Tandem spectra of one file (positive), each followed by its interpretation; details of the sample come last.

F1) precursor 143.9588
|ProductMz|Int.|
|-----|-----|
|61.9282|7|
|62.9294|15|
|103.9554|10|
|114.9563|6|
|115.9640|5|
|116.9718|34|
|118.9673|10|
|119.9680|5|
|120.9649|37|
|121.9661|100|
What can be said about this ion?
Likely inorganic or metal-containing ion. Eluted at 3.4 min.

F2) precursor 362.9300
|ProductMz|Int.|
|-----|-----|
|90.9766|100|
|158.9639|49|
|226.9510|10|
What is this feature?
Probably not a sample metabolite as such: salt cluster ion, C2H9O10SNa6+. Eluted at 5.2 min.

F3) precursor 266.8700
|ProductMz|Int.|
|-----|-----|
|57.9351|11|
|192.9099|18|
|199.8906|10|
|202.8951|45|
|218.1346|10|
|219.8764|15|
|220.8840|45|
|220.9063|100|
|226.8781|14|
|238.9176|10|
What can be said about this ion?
Likely inorganic or metal-containing ion. Eluted at 6.0 min.

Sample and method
Instrument: Q Exactive
Study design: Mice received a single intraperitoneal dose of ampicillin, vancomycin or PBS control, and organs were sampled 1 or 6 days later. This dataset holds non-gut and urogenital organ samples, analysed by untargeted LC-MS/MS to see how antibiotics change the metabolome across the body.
Run type: blank
Dataset: ABX 3D Mouse Plates 22-28
